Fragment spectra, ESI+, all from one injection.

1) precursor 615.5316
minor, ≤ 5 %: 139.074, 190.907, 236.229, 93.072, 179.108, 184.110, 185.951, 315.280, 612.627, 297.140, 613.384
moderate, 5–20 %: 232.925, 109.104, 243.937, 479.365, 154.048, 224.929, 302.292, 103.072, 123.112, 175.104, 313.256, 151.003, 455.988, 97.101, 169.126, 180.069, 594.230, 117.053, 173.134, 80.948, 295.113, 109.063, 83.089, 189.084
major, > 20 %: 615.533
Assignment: Tentative composition C38H72NaO4+. Another ion of the same compound would help confirm this. Retention time: 533 s.

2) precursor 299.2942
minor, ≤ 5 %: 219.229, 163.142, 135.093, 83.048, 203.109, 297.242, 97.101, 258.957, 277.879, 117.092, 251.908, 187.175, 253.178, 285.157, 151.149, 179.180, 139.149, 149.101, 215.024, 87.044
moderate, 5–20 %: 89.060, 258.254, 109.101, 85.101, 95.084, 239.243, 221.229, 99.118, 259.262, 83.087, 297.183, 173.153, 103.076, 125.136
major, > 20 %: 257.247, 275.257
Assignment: Tentative composition C19H39O2+. Another ion of the same compound would help confirm this. Retention time: 435 s.

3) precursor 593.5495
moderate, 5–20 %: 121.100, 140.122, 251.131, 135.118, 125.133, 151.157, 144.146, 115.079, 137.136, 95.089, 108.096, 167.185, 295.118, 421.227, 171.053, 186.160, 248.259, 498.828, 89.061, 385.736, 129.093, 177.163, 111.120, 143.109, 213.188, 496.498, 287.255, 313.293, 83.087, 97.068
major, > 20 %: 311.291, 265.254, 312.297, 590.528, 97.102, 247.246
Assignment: Tentative composition C38H73O4+. This scan alone may not settle the call. Much of the strong signal is not assigned to this ion. Retention time: 513 s.

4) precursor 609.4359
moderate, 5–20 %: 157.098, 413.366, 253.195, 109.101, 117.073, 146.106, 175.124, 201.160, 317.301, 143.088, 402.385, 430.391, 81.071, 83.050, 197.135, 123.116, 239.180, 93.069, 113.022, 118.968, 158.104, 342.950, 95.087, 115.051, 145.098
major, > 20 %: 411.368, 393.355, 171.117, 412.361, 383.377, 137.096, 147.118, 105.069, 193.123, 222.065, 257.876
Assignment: Ion formula C35H61O8+; adduct and structure open. This scan alone may not settle the call. Retention time: 418 s.

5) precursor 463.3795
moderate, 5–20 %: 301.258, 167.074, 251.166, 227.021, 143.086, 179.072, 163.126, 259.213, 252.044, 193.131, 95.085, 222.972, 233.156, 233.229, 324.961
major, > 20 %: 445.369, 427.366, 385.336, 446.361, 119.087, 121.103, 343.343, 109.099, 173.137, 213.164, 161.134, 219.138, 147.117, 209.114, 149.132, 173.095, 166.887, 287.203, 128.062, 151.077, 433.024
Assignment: Main product ions: 445.369 C29H49O3+, 119.087 C9H11+. Ion formula C29H51O4+; adduct and structure open. Much of the strong signal is not assigned to this ion. Retention time: 450 s.

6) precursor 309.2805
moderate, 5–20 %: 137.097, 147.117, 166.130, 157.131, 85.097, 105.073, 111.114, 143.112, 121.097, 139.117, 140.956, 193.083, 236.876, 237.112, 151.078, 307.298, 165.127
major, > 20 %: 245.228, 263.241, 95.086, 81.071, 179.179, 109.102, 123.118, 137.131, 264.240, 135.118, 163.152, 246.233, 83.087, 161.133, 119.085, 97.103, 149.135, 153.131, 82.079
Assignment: Small ions: 109.102 C8H13+, 95.086 C7H11+, 81.071 C6H9+. Retention time: 494 s.

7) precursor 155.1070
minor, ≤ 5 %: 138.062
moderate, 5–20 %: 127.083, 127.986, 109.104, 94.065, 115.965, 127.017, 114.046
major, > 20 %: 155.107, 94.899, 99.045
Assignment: Tentative composition C9H15O2+. Retention time: 536 s.

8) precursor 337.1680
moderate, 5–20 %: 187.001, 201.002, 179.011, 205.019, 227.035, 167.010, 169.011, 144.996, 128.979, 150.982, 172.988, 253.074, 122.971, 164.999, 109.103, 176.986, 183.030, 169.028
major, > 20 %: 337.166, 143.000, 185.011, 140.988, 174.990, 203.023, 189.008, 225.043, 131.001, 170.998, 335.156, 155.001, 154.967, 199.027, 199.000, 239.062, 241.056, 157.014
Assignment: Unknown. Retention time: 414 s.

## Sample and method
Organism or sample type: Homo sapiens
MS platform: maXis
Preparation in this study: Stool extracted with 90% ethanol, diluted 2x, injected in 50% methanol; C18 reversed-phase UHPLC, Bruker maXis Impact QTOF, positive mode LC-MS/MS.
Sample: cesarean delivery: Yes; extract: 90% ethanol; material: stool; treatment: antibiotic use: <1 month; clinical group: rotavirus vaccine responder
Data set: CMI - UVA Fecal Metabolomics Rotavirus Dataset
